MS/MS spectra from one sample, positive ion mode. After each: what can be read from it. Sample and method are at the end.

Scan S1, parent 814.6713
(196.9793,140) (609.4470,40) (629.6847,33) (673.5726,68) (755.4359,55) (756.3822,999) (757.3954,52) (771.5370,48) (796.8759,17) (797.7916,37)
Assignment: Tentative composition C54H88NO4+. This scan alone may not settle the call. Some main peaks are unassigned, so the spectrum may be mixed. It comes off at 3929 s.

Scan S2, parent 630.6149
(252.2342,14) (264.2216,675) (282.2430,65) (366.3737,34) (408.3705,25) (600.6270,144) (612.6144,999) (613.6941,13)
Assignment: Ion formula C42H80NO2+; adduct and structure open. This scan alone may not settle the call. Some main peaks are unassigned, so the spectrum may be mixed. It comes off at 3821 s.

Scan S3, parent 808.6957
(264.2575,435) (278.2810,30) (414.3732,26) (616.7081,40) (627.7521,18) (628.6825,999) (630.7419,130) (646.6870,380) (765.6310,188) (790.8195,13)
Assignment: Ion formula C49H94NO7+; adduct and structure open. This scan alone may not settle the call. It comes off at 3855 s.

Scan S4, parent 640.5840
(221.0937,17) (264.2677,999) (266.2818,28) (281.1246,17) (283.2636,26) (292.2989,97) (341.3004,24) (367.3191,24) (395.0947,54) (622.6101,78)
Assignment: Tentatively the lipid Cer 39:1;O4 (C39H77NO5, [M+H]+). It comes off at 3795 s.
Peak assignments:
- 292.2989 C20H38N+
- 264.2677 C18H34N+

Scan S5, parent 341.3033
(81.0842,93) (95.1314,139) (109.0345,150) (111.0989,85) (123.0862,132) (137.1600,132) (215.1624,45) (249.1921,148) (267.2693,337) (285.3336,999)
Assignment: Ion formula C21H41O3+; adduct and structure open. This scan alone may not settle the call. Some main peaks are unassigned, so the spectrum may be mixed. It comes off at 3792 s.

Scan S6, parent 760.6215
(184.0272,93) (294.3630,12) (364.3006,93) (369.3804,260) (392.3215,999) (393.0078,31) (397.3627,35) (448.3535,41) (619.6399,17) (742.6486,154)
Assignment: Ion formula C43H87NO7P+; adduct and structure open. This scan alone may not settle the call. It comes off at 3864 s.

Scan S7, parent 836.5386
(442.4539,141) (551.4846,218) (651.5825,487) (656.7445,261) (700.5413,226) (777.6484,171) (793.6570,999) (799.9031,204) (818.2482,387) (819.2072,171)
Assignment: Ion formula C46H79NO10P+; adduct and structure open. This scan alone may not settle the call. It comes off at 3980 s.

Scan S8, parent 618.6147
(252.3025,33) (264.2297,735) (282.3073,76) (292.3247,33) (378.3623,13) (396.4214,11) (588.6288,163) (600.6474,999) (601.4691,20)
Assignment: Ion formula C41H80NO2+; adduct and structure open. This scan alone may not settle the call. Some main peaks are unassigned, so the spectrum may be mixed. It comes off at 3881 s.

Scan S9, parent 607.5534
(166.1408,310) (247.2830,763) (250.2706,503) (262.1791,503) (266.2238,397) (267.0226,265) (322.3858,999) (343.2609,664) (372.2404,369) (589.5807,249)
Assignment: Tentative composition C39H73O4+. What was isolated is the M+2 isotope of that ion. It comes off at 3810 s.

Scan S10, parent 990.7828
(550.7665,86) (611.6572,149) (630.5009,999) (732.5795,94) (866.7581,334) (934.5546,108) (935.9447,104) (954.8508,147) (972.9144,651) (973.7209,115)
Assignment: Tentative composition C59H109NO8P+. It comes off at 3939 s.
Peak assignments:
- 630.5009 C39H69NO3P+

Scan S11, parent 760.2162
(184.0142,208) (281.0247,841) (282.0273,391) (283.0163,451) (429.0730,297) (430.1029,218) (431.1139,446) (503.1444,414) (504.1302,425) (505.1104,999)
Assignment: Likely siloxane background ion. This scan alone may not settle the call. It comes off at 3804 s.

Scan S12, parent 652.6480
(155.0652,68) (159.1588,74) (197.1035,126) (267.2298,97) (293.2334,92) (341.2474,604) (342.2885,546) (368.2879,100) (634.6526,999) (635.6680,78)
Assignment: Unknown. It comes off at 3940 s.

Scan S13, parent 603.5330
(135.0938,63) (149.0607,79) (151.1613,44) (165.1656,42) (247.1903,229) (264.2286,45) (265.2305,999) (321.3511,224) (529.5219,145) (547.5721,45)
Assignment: Ion formula C39H71O4+; adduct and structure open. This scan alone may not settle the call. It comes off at 3996 s.

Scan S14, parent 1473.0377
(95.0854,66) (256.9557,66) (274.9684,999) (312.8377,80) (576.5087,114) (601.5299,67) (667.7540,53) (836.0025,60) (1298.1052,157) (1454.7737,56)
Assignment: Fragments with one fitting formula: 95.0854 C7H11+. It comes off at 3969 s.

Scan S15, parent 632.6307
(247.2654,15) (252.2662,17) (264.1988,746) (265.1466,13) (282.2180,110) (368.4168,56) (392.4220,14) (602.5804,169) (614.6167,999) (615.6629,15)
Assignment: Tentative composition C42H82NO2+. This scan alone may not settle the call. It comes off at 3794 s.

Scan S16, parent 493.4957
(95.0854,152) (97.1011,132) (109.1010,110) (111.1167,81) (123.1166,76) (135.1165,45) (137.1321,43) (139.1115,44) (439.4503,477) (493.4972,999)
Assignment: Formula candidates: C33H65O2+ 0.90. Assuming C33H65O2+: peaks explained: 439.4503 C29H59O2+, 139.1115 C9H15O+, 137.1321 C10H17+, 135.1165 C10H15+, 123.1166 C9H15+, 111.1167 C8H15+, 109.1010 C8H13+, 97.1011 C7H13+, 95.0854 C7H11+. It comes off at 3888 s.

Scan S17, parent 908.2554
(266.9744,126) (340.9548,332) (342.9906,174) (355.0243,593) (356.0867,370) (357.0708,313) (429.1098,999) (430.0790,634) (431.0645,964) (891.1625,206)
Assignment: Likely siloxane background ion. This scan alone may not settle the call. It comes off at 3992 s.

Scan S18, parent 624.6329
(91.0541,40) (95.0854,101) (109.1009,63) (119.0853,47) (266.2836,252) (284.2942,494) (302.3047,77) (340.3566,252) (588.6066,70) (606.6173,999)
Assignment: Fragments with one fitting formula: 109.1009 C8H13+, 95.0854 C7H11+. It comes off at 3874 s.

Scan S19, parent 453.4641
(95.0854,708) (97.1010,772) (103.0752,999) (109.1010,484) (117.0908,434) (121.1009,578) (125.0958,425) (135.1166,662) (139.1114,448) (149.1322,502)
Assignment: [M+H]+ of C30H60O2; a weak lead is methyl nonacosanoate, CCCCCCCCCCCCCCCCCCCCCCCCCCCCC(=O)OC or something close to it. It comes off at 3947 s.
Ranked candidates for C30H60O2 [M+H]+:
- methyl nonacosanoate, CCCCCCCCCCCCCCCCCCCCCCCCCCCCC(=O)OC, p=0.37
- ethyl octacosanoate, CCCCCCCCCCCCCCCCCCCCCCCCCCCC(=O)OCC, p=0.06
- Octyl docosanoate, CCCCCCCCCCCCCCCCCCCCCC(=O)OCCCCCCCC, p=0.04
- not listed, p=0.53
Peak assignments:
- 149.1322 C11H17+
- 139.1114 C9H15O+
- 135.1166 C10H15+
- 125.0958 C8H13O+
- 121.1009 C9H13+
- 117.0908 C6H13O2+
- 109.1010 C8H13+
- 103.0752 C5H11O2+
- 97.1010 C7H13+
- 95.0854 C7H11+

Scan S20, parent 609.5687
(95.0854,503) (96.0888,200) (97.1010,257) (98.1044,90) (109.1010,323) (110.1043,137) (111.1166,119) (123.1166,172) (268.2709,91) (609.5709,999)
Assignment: Tentative composition C39H75O4+. What was isolated is the M+2 isotope of that ion. It comes off at 3912 s.

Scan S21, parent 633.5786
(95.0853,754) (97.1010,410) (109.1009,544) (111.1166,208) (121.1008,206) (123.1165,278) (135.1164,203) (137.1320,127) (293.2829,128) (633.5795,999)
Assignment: Tentative composition C41H77O4+. It comes off at 3920 s.
Peak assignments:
- 633.5795 C41H77O4+ (precursor)
- 293.2829 C20H37O+
- 137.1320 C10H17+
- 135.1164 C10H15+
- 123.1165 C9H15+
- 121.1008 C9H13+
- 111.1166 C8H15+
- 109.1009 C8H13+
- 97.1010 C7H13+
- 95.0853 C7H11+

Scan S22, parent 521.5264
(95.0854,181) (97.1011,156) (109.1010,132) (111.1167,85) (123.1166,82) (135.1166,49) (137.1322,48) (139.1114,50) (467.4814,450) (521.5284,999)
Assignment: Likely inorganic or metal-containing ion. This scan alone may not settle the call. It comes off at 4001 s.

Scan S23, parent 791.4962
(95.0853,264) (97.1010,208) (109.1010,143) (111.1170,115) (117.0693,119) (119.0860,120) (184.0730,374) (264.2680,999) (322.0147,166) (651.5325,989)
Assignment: Fragments with one fitting formula: 119.0860 C9H11+, 117.0693 C9H9+, 111.1170 C8H15+, 109.1010 C8H13+, 97.1010 C7H13+, 95.0853 C7H11+. It comes off at 3912 s.

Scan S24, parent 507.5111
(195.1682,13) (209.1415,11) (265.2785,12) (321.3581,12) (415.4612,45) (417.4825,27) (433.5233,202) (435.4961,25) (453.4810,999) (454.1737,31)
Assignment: Tentative composition C34H67O2+. This scan alone may not settle the call. It comes off at 3946 s.

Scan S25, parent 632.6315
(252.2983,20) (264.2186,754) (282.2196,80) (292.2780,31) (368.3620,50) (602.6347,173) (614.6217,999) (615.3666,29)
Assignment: Tentative composition C42H82NO2+. It comes off at 3933 s.
Peak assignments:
- 614.6217 C42H80NO+ (loss of H2O)

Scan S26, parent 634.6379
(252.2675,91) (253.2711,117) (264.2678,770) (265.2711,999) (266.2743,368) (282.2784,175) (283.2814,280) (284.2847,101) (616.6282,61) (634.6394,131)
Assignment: Tentative composition C42H82NO2+. What was isolated is the M+2 isotope of that ion. It comes off at 3800 s.

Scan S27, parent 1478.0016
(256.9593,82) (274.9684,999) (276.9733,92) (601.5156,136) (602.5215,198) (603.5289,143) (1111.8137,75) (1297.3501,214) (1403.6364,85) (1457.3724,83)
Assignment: Tentatively the lipid CL 72:5 (C81H148O17P2, [M+Na]+). It comes off at 3983 s.
Peak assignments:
- 274.9684 C3H10NaO9P2+

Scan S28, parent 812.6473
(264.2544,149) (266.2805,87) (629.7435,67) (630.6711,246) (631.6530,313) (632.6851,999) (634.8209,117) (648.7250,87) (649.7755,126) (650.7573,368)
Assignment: Tentative composition C47H91NO7P+. It comes off at 3860 s.

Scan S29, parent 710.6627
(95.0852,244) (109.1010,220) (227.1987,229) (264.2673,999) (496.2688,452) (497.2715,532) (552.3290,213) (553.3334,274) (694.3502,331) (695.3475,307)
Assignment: Fragments with one fitting formula: 109.1010 C8H13+, 95.0852 C7H11+. It comes off at 3920 s.

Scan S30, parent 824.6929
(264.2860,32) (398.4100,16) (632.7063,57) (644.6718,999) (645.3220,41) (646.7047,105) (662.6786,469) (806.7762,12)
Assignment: [M+H]+ of HexCer 43:2;O2, C49H93NO8. This scan alone may not settle the call. It comes off at 3819 s.
Peak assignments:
- 662.6786 C44H88NO2+
- 644.6718 C44H86NO+
- 632.7063 C44H90N+

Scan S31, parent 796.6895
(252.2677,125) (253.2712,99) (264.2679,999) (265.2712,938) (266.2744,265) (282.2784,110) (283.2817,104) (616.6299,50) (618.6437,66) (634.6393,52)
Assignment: Tentative composition C48H92NO7+. What was isolated is the M+2 isotope of that ion. It comes off at 3794 s.

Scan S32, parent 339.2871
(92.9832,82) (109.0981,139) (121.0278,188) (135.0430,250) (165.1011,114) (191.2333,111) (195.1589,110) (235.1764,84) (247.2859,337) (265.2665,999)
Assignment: Ion formula C21H39O3+; adduct and structure open. This scan alone may not settle the call. Some main peaks are unassigned, so the spectrum may be mixed. It comes off at 3808 s.

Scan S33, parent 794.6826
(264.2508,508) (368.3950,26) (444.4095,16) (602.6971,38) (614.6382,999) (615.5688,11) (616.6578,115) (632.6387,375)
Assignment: Ion formula C48H92NO7+; adduct and structure open. This scan alone may not settle the call. It comes off at 3791 s.

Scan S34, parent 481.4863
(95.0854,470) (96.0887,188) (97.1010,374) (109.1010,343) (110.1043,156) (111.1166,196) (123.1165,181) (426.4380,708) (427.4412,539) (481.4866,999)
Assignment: Fragments with one fitting formula: 123.1165 C9H15+, 111.1166 C8H15+, 109.1010 C8H13+, 97.1010 C7H13+, 95.0854 C7H11+. It comes off at 3824 s.

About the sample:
Organism or sample type: Mus musculus
Mass spectrometer: LTQ Orbitrap Velos
Preparation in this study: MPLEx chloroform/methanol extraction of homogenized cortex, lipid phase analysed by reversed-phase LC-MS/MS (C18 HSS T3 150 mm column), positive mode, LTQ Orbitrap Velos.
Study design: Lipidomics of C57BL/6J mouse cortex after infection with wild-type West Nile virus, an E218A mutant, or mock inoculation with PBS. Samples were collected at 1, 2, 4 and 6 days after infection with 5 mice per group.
Run details: time: 2 days; treatment: mock (PBS); method: LC-MS/MS lipidomics, positive mode, C18 150 mm; extract: MPLEx chloroform/methanol, lipid phase; material: brain cortex; strain: C57BL/6J
Title: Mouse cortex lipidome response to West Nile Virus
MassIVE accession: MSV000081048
